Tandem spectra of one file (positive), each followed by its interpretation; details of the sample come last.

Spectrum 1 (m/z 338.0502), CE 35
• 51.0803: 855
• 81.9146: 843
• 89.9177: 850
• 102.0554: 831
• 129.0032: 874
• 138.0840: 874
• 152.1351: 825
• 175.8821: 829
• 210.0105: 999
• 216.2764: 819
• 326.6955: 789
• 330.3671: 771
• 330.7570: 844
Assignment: Likely inorganic or metal-containing ion. A better scan would help confirm this. Retention 137 s.

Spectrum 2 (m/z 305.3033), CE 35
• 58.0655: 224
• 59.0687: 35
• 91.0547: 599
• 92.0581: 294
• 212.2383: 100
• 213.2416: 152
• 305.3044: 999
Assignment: Benzododecinium, CCCCCCCCCCCC[N+](C)(C)Cc1ccccc1 or a close isomer (C21H38N, [M]+). What was isolated is the M+1 isotope of that ion. Retention 150 s.

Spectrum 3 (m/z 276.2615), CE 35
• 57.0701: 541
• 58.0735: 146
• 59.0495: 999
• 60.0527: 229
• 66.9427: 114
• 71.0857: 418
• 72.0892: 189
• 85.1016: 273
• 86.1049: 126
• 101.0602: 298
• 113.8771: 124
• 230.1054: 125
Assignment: Likely formula C16H34O3 ([M+H]+, ion C16H35O3+). What was isolated is the M+1 isotope of that ion. Retention 142 s.

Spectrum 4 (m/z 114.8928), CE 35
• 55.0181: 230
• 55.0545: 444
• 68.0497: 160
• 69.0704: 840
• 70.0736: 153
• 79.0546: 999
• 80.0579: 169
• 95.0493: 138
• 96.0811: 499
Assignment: Unassigned. The spectrum may be mixed. Retention 149 s.

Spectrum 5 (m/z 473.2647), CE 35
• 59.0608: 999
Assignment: Ion formula probably C26H37N2O6+. Retention 155 s.
Annotated peaks: 59.0608 C2H7N2+

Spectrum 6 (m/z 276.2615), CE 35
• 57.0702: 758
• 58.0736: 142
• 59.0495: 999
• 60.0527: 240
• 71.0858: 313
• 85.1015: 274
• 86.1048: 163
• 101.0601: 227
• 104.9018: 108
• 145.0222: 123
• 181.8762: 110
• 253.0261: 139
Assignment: Likely formula C16H34O3 ([M+H]+, ion C16H35O3+). What was isolated is the M+1 isotope of that ion. Retention 148 s.

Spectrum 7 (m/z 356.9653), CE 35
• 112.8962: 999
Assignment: Likely inorganic or metal-containing ion. Retention 153 s.

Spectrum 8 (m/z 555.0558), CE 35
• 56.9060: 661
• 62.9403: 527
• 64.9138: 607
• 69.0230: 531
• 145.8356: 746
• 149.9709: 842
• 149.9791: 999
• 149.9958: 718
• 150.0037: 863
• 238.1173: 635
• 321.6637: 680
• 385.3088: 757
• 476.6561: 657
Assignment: Likely inorganic or metal-containing ion. Retention 144 s.

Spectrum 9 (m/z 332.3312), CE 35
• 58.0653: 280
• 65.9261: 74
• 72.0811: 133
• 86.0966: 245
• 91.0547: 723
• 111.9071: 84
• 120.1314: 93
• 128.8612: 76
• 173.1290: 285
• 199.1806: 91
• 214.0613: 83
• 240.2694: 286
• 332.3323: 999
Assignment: Likely formula C23H42N ([M]+, ion C23H42N+). Retention 147 s.
Annotated peaks: 58.0653 C3H8N+; 72.0811 C4H10N+; 86.0966 C5H12N+; 91.0547 C7H7+; 240.2694 C16H34N+ (C7H8 lost); 332.3323 C23H42N+ (precursor)
Chance of each structure for C23H42N [M]+: 0.30 Benzyl-dimethyl-tetradecylammonium, CCCCCCCCCCCCCC[N+](C)(C)Cc1ccccc1; 0.08 benzyl-dodecyl-diethylazanium, CCCCCCCCCCCC[N+](CC)(CC)Cc1ccccc1; 0.62 other

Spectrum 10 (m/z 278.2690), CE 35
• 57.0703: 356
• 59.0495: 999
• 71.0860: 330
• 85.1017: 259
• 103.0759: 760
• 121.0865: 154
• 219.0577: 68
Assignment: [M+NH4]+ of C15H32O3; a weak lead is 1-[2-(2-methoxyethoxy)ethoxy]decane, CCCCCCCCCCOCCOCCOC or something close to it. Retention 145 s.
Annotated peaks: 57.0703 C4H9+; 59.0495 C3H7O+; 71.0860 C5H11+; 85.1017 C6H13+ (C9H23NO3 lost); 103.0759 C5H11O2+ (C10H25NO lost); 121.0865 C5H13O3+ (C10H23N lost)
Chance of each structure for C15H32O3 [M+NH4]+: 0.52 1-[2-(2-methoxyethoxy)ethoxy]decane, CCCCCCCCCCOCCOCCOC; 0.04 2-(1-decoxypropan-2-yloxy)ethanol, CCCCCCCCCCOCC(C)OCCO; 0.44 other

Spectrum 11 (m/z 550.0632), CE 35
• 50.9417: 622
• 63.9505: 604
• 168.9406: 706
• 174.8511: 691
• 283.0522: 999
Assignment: Likely inorganic or metal-containing ion. Retention 144 s.

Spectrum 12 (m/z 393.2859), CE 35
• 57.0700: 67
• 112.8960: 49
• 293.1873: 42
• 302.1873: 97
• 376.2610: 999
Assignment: [M+NH4]+ of C21H33N3O3; a weak lead is CC(C)(C)C(=O)Nc1cc(NC(=O)C(C)(C)C)cc(NC(=O)C(C)(C)C)c1 or something close to it. Retention 149 s.
Annotated peaks: 57.0700 C4H9+; 293.1873 C16H25N2O3+ (C5H12N2 lost); 376.2610 C21H34N3O3+ (NH3 lost)
Chance of each structure for C21H33N3O3 [M+NH4]+: 0.36 CC(C)(C)C(=O)Nc1cc(NC(=O)C(C)(C)C)cc(NC(=O)C(C)(C)C)c1; 0.64 other

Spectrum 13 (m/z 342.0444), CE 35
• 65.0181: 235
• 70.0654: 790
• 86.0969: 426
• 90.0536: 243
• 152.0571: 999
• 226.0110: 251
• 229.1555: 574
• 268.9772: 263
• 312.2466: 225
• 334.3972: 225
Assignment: No confident match or formula. Retention 144 s.

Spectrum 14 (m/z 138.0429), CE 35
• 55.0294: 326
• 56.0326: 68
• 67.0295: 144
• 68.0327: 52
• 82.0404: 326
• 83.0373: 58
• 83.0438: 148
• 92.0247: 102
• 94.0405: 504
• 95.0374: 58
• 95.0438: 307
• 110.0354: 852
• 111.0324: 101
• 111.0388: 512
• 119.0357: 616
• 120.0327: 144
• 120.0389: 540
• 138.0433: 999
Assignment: No annotation. The spectrum may be mixed. Retention 156 s.

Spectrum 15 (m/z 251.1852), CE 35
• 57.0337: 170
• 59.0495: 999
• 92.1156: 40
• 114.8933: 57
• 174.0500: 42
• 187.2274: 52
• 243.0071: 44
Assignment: [M+H]+ of C12H26O5; best candidate, uncertain: Tetrapropylene glycol, CC(O)COC(C)COC(C)COC(C)CO. Retention 149 s.
Annotated peaks: 57.0337 C3H5O+ (C9H22O4 lost); 59.0495 C3H7O+ (C9H20O4 lost)
Chance of each structure for C12H26O5 [M+H]+: 0.65 Tetrapropylene glycol, CC(O)COC(C)COC(C)COC(C)CO; 0.05 CC(O)COC(C)COCC(C)OCC(C)O; 0.30 other

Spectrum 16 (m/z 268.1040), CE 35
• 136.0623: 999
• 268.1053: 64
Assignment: [M+H]+ of C10H13N5O4, probably Adenosine, Nc1ncnc2c1ncn2C1OC(CO)C(O)C1O. A better scan would help confirm this. Retention 154 s.
Annotated peaks: 136.0623 C5H6N5+ protonated adenine; 268.1053 C10H14N5O4+ (precursor)
Chance of each structure for C10H13N5O4 [M+H]+: 0.73 Adenosine, Nc1ncnc2c1ncn2C1OC(CO)C(O)C1O; 0.27 other

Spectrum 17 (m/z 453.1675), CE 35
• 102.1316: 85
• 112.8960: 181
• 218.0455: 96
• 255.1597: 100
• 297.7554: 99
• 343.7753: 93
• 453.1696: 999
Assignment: Ion formula probably C24H30KO6+. This ion alone may not settle the call. Retention 155 s.

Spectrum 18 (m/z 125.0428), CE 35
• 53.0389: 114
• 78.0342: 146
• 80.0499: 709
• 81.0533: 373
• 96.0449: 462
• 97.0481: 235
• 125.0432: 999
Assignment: [M+H]+ of C6H5NO2, probably nicotinic acid, O=C(O)c1cccnc1. What was isolated is the M+1 isotope of that ion. Retention 152 s.

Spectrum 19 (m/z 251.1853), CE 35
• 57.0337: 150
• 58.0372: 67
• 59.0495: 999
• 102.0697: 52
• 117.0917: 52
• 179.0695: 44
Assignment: [M+H]+ of C12H26O5; a weak lead is Tetrapropylene glycol, CC(O)COC(C)COC(C)COC(C)CO or something close to it. Likely class: Organooxygen compounds. Retention 154 s.
Annotated peaks: 57.0337 C3H5O+ (C9H22O4 lost); 59.0495 C3H7O+ (C9H20O4 lost); 117.0917 C6H13O2+ (C6H14O3 lost)
Chance of each structure for C12H26O5 [M+H]+: 0.38 Tetrapropylene glycol, CC(O)COC(C)COC(C)COC(C)CO; 0.07 CC(O)COCC(C)OC(C)COCC(C)O; 0.06 1-[2-[2-(2-hydroxypropoxy)propoxy]propoxy]propan-2-ol, CC(O)COCC(C)OCC(C)OCC(C)O; 0.04 3-[3-[3-(3-hydroxypropoxy)propoxy]propoxy]propan-1-ol, OCCCOCCCOCCCOCCCO; 0.45 other

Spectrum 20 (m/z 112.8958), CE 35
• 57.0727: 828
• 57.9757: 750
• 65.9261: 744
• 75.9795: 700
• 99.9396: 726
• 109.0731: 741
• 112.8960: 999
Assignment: Likely inorganic or metal-containing ion. Retention 155 s.

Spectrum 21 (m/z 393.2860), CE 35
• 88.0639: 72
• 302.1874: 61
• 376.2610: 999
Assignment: [M+NH4]+ of C21H33N3O3; a weak lead is CC(C)(C)C(=O)Nc1cc(NC(=O)C(C)(C)C)cc(NC(=O)C(C)(C)C)c1 or something close to it. Likely class: Benzene and substituted derivatives. The spectrum may be mixed. Retention 135 s.
Annotated peaks: 376.2610 C21H34N3O3+ (NH3 lost)
Chance of each structure for C21H33N3O3 [M+NH4]+: 0.36 CC(C)(C)C(=O)Nc1cc(NC(=O)C(C)(C)C)cc(NC(=O)C(C)(C)C)c1; 0.64 other

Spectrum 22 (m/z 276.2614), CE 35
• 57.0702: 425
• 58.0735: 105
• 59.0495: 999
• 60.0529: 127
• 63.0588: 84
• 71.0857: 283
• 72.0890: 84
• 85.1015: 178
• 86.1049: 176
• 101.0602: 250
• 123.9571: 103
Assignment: Likely formula C16H34O3 ([M+H]+, ion C16H35O3+). What was isolated is the M+1 isotope of that ion. Retention 152 s.

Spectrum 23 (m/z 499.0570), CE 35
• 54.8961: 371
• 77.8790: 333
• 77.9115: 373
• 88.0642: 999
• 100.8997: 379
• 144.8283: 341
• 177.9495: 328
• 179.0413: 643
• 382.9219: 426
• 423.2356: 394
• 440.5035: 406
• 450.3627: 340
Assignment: Likely inorganic or metal-containing ion. Retention 144 s.

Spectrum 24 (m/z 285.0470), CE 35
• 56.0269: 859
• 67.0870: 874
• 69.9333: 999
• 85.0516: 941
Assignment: Ion formula probably C10H13N4O2S2+. A better scan would help confirm this. Retention 138 s.

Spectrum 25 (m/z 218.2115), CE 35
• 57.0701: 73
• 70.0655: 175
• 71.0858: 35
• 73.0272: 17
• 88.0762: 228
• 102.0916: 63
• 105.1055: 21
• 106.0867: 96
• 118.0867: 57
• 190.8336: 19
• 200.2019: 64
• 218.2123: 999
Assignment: [M+H]+ of C12H27NO2; best candidate, uncertain: 2-[2-hydroxyethyl(octyl)amino]ethanol, CCCCCCCCN(CCO)CCO. Retention 134 s.
Annotated peaks: 57.0701 C4H9+ (C8H19NO2 lost); 70.0655 C4H8N+ (C8H20O2 lost); 71.0858 C5H11+ (C7H17NO2 lost); 88.0762 C4H10NO+ (C8H18O lost); 102.0916 C5H12NO+ (C7H16O lost); 106.0867 C4H12NO2+ (C8H16 lost); 118.0867 C5H12NO2+ (C7H16 lost); 200.2019 C12H26NO+ (H2O lost); 218.2123 C12H28NO2+ (precursor)
Chance of each structure: 0.59 2-[2-hydroxyethyl(octyl)amino]ethanol, CCCCCCCCN(CCO)CCO as [M+H]+; 0.07 Dodecanoic acid, CCCCCCCCCCCC(=O)O as [M+NH4]+; 0.34 other

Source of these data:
Organism: Vibrio cholerae
Instrument: Thermo Fusion Orbitrap
Material: bacterial cells
Method: hilic pos
Strain: N16961 background
This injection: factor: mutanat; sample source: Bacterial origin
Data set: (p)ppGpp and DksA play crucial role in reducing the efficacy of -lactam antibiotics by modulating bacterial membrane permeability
